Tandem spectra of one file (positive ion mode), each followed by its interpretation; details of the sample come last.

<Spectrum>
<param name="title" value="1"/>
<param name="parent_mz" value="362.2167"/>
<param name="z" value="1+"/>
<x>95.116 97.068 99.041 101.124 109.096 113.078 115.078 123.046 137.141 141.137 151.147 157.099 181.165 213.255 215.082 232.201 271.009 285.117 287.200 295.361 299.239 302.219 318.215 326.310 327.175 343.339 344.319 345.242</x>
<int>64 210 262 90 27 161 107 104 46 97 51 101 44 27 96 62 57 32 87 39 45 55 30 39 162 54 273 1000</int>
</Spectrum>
Best ion formula, uncertain: C17H32NO7+. This spectrum alone may not be enough to confirm it. Much of the strong signal is not assigned to this ion. RT 0.3 min.

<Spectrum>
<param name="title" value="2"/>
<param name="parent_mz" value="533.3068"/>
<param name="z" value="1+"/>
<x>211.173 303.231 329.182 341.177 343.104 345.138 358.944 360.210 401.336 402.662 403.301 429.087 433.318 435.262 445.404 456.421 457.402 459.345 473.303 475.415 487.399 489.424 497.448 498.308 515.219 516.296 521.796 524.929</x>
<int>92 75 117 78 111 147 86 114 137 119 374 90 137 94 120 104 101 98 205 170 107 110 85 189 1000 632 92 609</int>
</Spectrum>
Best ion formula, uncertain: C28H46NaO8+. This scan alone may not settle the call. Much of the strong signal is not assigned to this ion. RT 0.4 min.

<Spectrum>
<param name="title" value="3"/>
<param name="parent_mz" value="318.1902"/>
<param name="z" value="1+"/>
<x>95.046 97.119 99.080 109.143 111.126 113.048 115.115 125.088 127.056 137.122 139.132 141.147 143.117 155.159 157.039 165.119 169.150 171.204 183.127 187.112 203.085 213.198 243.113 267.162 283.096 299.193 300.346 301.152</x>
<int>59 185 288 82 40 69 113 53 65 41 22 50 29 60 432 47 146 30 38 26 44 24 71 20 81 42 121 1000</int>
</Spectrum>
The ion is C15H28NO6+. This scan alone may not settle the call. RT 0.3 min.

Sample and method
Sample origin: Homo sapiens
Acquired on: LTQ Orbitrap Velos
Preparation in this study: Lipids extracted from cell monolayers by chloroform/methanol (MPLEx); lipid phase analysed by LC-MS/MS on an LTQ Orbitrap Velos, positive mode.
Material: hepatocarcinoma cell line cells
Extract: chloroform/methanol lipid phase (MPLEx)
Method: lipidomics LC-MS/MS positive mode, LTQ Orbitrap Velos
Time: 72 h
Treatment: Ebola virus infection
Title: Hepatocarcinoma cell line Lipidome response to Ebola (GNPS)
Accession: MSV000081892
